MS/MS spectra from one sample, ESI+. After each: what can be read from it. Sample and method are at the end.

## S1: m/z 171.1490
55.0545	25	C4H7+
72.0444	267	C3H6NO+ loss of C6H13N
83.0855	66	C6H11+ loss of C3H8N2O
89.0709	511	C3H9N2O+ loss of C6H10
120.0237	11
128.0620	12
129.0696	29
142.0780	12
143.0855	81
156.0648	11
156.0932	56
171.1490	999	precursor
What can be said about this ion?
Ion C9H19N2O+, likely [M+H]+ of C9H18N2O; structure open. (p = 0.90). RT 706 s.
Candidates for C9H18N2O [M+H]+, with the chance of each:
- 3-Cyclohexyl-1,1-dimethylurea, CN(C)C(=O)NC1CCCCC1 0.36
- not listed 0.64

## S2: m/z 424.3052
85.0284	71	C4H5O2+
100.0756	84	C5H10NO+
145.1014	47	C11H13+
157.1014	50	C12H13+
209.1332	54	C16H17+
211.1482	55	C16H19+
227.1423	97	C16H19O+
229.1589	51	C16H21O+
241.1594	80
245.1527	55
253.1586	55
253.1944	128
317.2260	308
335.2368	999	C24H31O+ loss of H11NO4
352.2634	586	C24H34NO+ loss of H8O4
353.2473	291	C24H33O2+ loss of H9NO3
370.2739	462	C24H36NO2+ loss of 3 H2O
388.2845	190	C24H38NO3+ loss of 2 H2O
What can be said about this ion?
Ion C24H42NO5+, likely [M+H]+ of C24H41NO5; structure open. Class: Steroids and steroid derivatives. (p = 0.80). RT 716 s.
Candidates, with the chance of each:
- CC(CCC(N)=O)C1CCC2C3C(O)C(O)C4CC(O)CCC4(C)C3CC(O)C12C as [M+H]+ (in silico) 0.06
- 7-Ketodeoxycholic acid, CC(CCC(=O)O)C1CCC2C3C(=O)CC4CC(O)CCC4(C)C3CC(O)C12C as [M+NH4]+ 0.04
- CC(CCC(=O)O)C1CCC2C3C(CC(O)C12C)C1(C)CCC(O)CC1CC3(N)O as [M+H]+ 0.03
- not listed 0.87

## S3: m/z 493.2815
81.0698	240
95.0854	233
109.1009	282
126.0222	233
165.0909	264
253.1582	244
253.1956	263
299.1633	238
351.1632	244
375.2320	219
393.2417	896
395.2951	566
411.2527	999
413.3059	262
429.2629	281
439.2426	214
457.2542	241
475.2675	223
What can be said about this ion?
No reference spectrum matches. Formula: undetermined. By mass alone: 109.1009 C8H13+, 95.0854 C7H11+, 81.0698 C6H9+. RT 710 s.

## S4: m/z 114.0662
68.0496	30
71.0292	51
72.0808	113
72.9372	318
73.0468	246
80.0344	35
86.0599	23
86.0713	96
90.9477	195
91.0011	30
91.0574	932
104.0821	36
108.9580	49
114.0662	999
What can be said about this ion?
Ion formula probably C4H8N3O+. The call may need more than this one scan. Much of the strong signal is not assigned to this ion. RT 738 s.

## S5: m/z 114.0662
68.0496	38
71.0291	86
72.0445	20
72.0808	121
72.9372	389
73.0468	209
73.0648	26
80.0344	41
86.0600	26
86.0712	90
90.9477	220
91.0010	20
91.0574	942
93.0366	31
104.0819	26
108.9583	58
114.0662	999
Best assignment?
Ion formula probably C4H8N3O+. The call may need more than this one scan. Much of the strong signal is not assigned to this ion. RT 723 s.

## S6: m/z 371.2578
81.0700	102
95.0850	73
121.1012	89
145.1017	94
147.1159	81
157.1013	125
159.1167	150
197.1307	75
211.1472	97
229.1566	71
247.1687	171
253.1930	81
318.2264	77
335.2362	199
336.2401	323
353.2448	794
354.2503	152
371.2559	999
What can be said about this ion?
Ion C24H35O3+, likely [M+H-2H2O]+ of C24H38O5; structure open. RT 734 s.

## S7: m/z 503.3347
95.0855	503	C7H11+
107.0856	706	C8H11+
109.1012	522	C8H13+
119.0855	427	C9H11+
121.1014	532	C9H13+
123.0804	443	C8H11O+
125.0959	522	C8H13O+
127.1117	581	C8H15O+
133.1013	500	C10H13+
137.0962	564	C9H13O+
149.0962	461	C10H13O+
155.1065	472	C9H15O2+
159.1166	421	C12H15+
163.1122	417	C11H15O+
179.1069	532	C11H15O2+
467.3181	576
485.3308	999
503.3362	500	precursor
Best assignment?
Ion formula probably C30H47O6+. The call may need more than this one scan. (p = 0.62). RT 709 s.

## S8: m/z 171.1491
55.0546	25	C4H7+
72.0445	239	C3H6NO+ loss of C6H13N
83.0854	58	C6H11+ loss of C3H8N2O
89.0709	507	C3H9N2O+ loss of C6H10
92.0802	14
128.0619	16
129.0697	38
142.0766	10
143.0856	84
156.0637	13
156.0935	73
171.1492	999	precursor
Identity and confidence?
Ion C9H19N2O+, likely [M+H]+ of C9H18N2O; structure open. (p = 0.89). RT 729 s.
Candidates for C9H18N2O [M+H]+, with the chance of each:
- 3-Cyclohexyl-1,1-dimethylurea, CN(C)C(=O)NC1CCCCC1 0.27
- not listed 0.73

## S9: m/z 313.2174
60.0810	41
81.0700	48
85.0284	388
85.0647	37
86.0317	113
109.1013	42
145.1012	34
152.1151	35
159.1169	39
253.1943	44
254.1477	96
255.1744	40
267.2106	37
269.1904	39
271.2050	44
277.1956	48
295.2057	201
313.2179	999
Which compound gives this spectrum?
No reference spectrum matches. Formula: undetermined. Mass differences fit 2 H2O to 277.1956. By mass alone: 159.1169 C12H15+, 145.1012 C11H13+, 109.1013 C8H13+, 85.0647 C5H9O+, 85.0284 C4H5O2+, 81.0700 C6H9+, 60.0810 C3H10N+. Often a marker: 85.0284 (the acylcarnitine marker); isomers are possible. RT 725 s.

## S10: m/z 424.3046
85.0284	143	C4H5O2+
122.0269	140
145.1008	121	C11H13+
147.1168	161	C11H15+
157.1009	141	C12H13+
159.1173	135	C12H15+
199.1478	124	C15H19+
229.1590	173	C16H21O+
245.1537	185
253.1948	770
271.2053	999
285.2213	244
303.2312	267	C20H31O2+
335.2364	508	C24H31O+ loss of H11NO4
352.2628	161	C24H34NO+ loss of H8O4
353.2469	153	C24H33O2+ loss of H9NO3
370.2734	251	C24H36NO2+ loss of 3 H2O
406.2425	154
Identity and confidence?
Ion formula probably C24H42NO5+. (p = 0.80). RT 709 s.

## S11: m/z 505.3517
95.0856	358	C7H11+
107.0856	474	C8H11+
109.1011	556	C8H13+
119.0854	367	C9H11+
121.1011	455	C9H13+
123.1168	316	C9H15+
125.0962	359	C8H13O+
127.1115	572	C8H15O+
133.1011	356	C10H13+
135.1168	313	C10H15+
137.0960	422	C9H13O+
145.1012	348	C11H13+
148.0039	783
149.0962	313	C10H13O+
155.1069	435	C9H15O2+
173.1322	312	C13H17+
487.2684	999
487.3095	311
Which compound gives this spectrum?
Ion formula C30H49O6+; adduct and structure open. (p = 0.98). RT 717 s.

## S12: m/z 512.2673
93.0699	65	C7H9+
119.0854	71	C9H11+
126.0220	293	C2H8NO3S+
138.0550	130	C7H8NO2+
168.0655	98	C8H10NO3+
173.0962	63	C12H13O+
186.0760	50	C8H12NO4+
204.0866	266	C8H14NO5+
208.0637	58	C7H14NO4S+
209.1325	295	C16H17+
211.1479	55	C16H19+
227.1428	70	C16H19O+
315.2104	196	C24H27+
333.2210	999	C24H29O+
351.2316	407	C24H31O2+
369.2420	168	C24H33O3+
458.2361	159	C26H36NO4S+ loss of 3 H2O
476.2465	349	C26H38NO5S+ loss of 2 H2O
What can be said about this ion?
Ion C26H42NO7S+, likely [M+H]+ of C26H41NO7S; structure open. (p = 0.70). RT 718 s.

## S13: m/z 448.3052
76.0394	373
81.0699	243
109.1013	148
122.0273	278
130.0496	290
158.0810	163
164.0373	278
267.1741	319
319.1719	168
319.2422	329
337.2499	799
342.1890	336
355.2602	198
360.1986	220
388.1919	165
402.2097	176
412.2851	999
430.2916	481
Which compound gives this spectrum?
Ion formula C26H42NO5+; adduct and structure open. RT 708 s.

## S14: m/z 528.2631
76.0393	507	C2H6NO2+
126.0219	601	C2H8NO3S+
135.0803	190	C9H11O+
138.0219	443	C3H8NO3S+
223.1485	150	C17H19+
313.1963	118	C24H25+
315.1573	120
331.2054	752	C24H27O+
337.2523	255	C24H33O+
349.2159	999	C24H29O2+
355.2617	195	C24H35O2+
356.1881	119	C18H30NO4S+
367.2266	218	C24H31O3+
412.2850	316
430.2944	250	C26H40NO4+ loss of H2O4S
448.3062	456	C26H42NO5+ loss of SO3
474.2300	328	C26H36NO5S+ loss of 3 H2O
492.2426	261	C26H38NO6S+ loss of 2 H2O
Identity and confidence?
Ion formula probably C26H42NO8S+. The call may need more than this one scan. (p = 0.54). RT 707 s.

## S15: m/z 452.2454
88.0392	69	C3H6NO2+
120.0116	22
120.9953	87	C3H5O3S+
138.0220	999	C3H8NO3S+
145.1013	23
149.1324	47	C11H17+
159.1168	40
161.1325	67	C12H17+
253.1946	26
271.1513	25
279.2104	111	C21H27+
295.2049	52	C21H27O+
297.2210	253	C21H29O+
315.2315	316	C21H31O2+
329.1926	59	C21H29OS+
347.2032	49	C21H31O2S+
434.2386	33
452.2407	157
Identity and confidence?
Ion C24H38NO5S+, likely [M+H]+ of C24H37NO5S; structure open. This scan alone may not settle the call. (p = 0.70). RT 714 s.

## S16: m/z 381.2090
81.0700	143	C6H9+
95.0855	383	C7H11+
107.0855	121	C8H11+
109.1013	205	C8H13+
121.1012	180	C9H13+
133.1012	133	C10H13+
135.1168	145	C10H15+
147.1170	121	C11H15+
149.1323	147	C11H17+
159.1167	120	C12H15+
161.1323	152	C12H17+
163.1481	121	C12H19+
173.1322	114	C13H17+
175.1483	197	C13H19+
187.1482	224	C14H19+
189.1637	867	C14H21+
283.2419	822	C21H31+ loss of H2O4S
381.2102	999	precursor
Identity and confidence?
Ion formula probably C21H33O4S+. (p = 0.74). RT 722 s.

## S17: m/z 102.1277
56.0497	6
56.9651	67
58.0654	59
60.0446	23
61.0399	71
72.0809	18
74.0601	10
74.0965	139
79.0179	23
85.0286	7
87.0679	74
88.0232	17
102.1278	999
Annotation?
[M+H]+ of C6H15N, probably Triethylamine, CCN(CC)CC. RT 715 s.

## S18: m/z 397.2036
81.0700	51	C6H9+
95.0857	35
107.0857	40
109.1014	40
135.1171	42	C10H15+
145.1012	40
147.1163	31
149.1326	37
159.1164	42	C12H15+
161.1324	53	C12H17+
175.1484	46	C13H19+
253.1958	31
255.2101	51	C19H27+
281.2257	113
299.2368	999	C21H31O+ loss of H2O4S
317.2464	51	C21H33O2+ loss of SO3
379.3029	42
397.2039	652	precursor
Best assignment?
Ion C21H33O5S+, likely [M+H]+ of C21H32O5S; structure open. Class: Steroids and steroid derivatives. (p = 0.84). RT 737 s.
Candidates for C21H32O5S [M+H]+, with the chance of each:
- CC(=O)C1=CCC2C3CCC4CC(OS(=O)(=O)O)CCC4(C)C3CCC12C (in silico) 0.09
- CC(=O)C1CCC2C3CC=C4CCCC(OS(=O)(=O)O)C4(C)C3CCC12C 0.03
- not listed 0.88

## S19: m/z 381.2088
81.0699	245	C6H9+
93.0698	107	C7H9+
95.0855	345	C7H11+
107.0856	132	C8H11+
109.1012	157	C8H13+
121.1012	224	C9H13+
133.1012	206	C10H13+
135.1168	128	C10H15+
145.1015	121	C11H13+
147.1168	145	C11H15+
149.1327	170	C11H17+
159.1169	167	C12H15+
161.1325	143	C12H17+
175.1480	197	C13H19+
187.1483	247	C14H19+
189.1639	622	C14H21+
283.2418	999	C21H31+ loss of H2O4S
381.2097	932	precursor
Identity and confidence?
Ion formula probably C21H33O4S+. Class: Steroids and steroid derivatives. (p = 0.74). RT 729 s.

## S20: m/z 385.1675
81.0699	85	C6H9+
95.0854	46	C7H11+
109.1012	45	C8H13+
119.0854	50	C9H11+
123.1169	57	C9H15+
133.1012	477	C10H13+
137.0596	59	C8H9O2+
145.1013	70	C11H13+
159.1169	69	C12H15+
185.1326	61	C14H17+
213.1640	106	C16H21+
215.1796	88	C16H23+
241.1949	460	C18H25+
259.1693	75	C17H23O2+
287.2003	350	C19H27O2+ loss of H2O4S
305.2102	62	C19H29O3+ loss of SO3
339.1626	67	C18H27O4S+ loss of CH2O2
385.1672	999	precursor
Which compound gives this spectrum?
Ion formula probably C19H29O6S+. (p = 0.69). RT 731 s.

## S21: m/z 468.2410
88.0393	50	C3H6NO2+
120.9954	98	C3H5O3S+
137.0959	44	C9H13O+
138.0219	999	C3H8NO3S+
149.0956	42	C10H13O+
159.1167	120	C12H15+
251.1791	72	C19H23+
253.1950	91	C19H25+
277.1955	78	C21H25+
295.2052	474	C21H27O+
313.2158	825	C21H29O2+
327.1775	151	C21H27OS+
335.2370	49
353.2470	55
370.2755	60
388.2847	154	C24H38NO3+ loss of SO3
450.2383	52
468.2400	522	precursor
Best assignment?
Ion formula probably C24H38NO6S+. (p = 0.55). RT 703 s.

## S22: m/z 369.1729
81.0698	116	C6H9+
93.0701	108	C7H9+
95.0855	132	C7H11+
107.0853	104	C8H11+
109.1010	117	C8H13+
119.0852	97	C9H11+
135.1169	151	C10H15+
147.1169	288	C11H15+
159.1169	169	C12H15+
161.1325	215	C12H17+
171.1164	125	C13H15+
175.1480	120	C13H19+
187.1484	107	C14H19+
189.1274	96	C13H17O+
253.1949	999
271.2054	564	C19H27O+ loss of H2O4S
351.2294	92
369.1722	512	precursor
Identity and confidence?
Ion C19H29O5S+, likely [M+H]+ of C19H28O5S; structure open. (p = 0.85). RT 736 s.
Candidates, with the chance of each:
- dehydroepiandrosterone sulfate, CC12CCC3C(CC=C4CC(OS(=O)(=O)O)CCC43C)C1CCC2=O as [M+H]+ 0.30
- 11-beta-Hydroxyandrosterone-3-sulfate, CC12CC(O)C3C(CCC4CC(OS(=O)(=O)O)CCC43C)C1CCC2=O as [M+H-H2O]+ 0.06
- CC12CCCCC1=CCC1C2CCC2(COS(=O)(=O)O)C(=O)CCC12 as [M+H]+ 0.04
- not listed 0.60

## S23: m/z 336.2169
60.0810	110	C3H10N+
83.0856	32
85.0284	894	C4H5O2+
91.0542	31
93.0700	18
105.0698	43	C8H9+
119.0854	41	C9H11+
121.1012	25
133.1012	28
144.1022	38	C7H14NO2+
147.1168	335	C11H15+
157.0495	101	C7H9O4+
175.1117	106	C12H15O+
193.1222	37	C12H17O2+
195.0647	22
277.1432	273	C16H21O4+ loss of C3H9N
318.2303	40
336.2158	999	precursor
What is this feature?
A weak lead: CAR 12:4, C19H29NO4, [M+H]+. (p = 0.64). RT 733 s.

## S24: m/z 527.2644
81.0699	290	C6H9+
101.0597	410	C5H9O2+
109.1014	302	C8H13+
121.1016	294	C9H13+
133.1012	507	C10H13+
145.1015	383	C11H13+
147.1170	320	C11H15+
159.1171	354	C12H15+
253.1948	999	C19H25+
255.2108	898	C19H27+
297.2219	506	C21H29O+
351.1620	868
381.2802	372	C26H37O2+
393.2789	682	C27H37O2+
411.2867	392
429.2971	290
509.2534	329	C30H37O7+ loss of H2O
527.2592	484	precursor
Best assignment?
Ion formula probably C30H39O8+. (p = 0.78). RT 716 s.

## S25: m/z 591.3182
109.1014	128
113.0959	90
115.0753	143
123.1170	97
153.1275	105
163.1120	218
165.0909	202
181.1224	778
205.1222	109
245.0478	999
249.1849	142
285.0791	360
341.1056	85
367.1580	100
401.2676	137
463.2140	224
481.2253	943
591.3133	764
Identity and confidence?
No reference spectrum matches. Formula: undetermined. By mass alone: 163.1120 C11H15O+, 153.1275 C10H17O+, 123.1170 C9H15+, 115.0753 C6H11O2+, 113.0959 C7H13O+, 109.1014 C8H13+. RT 735 s.

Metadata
Organism: Homo sapiens
Sample metadata: method: LC-MS/MS positive, data-dependent MS2 setting IE0; material: meconium
Data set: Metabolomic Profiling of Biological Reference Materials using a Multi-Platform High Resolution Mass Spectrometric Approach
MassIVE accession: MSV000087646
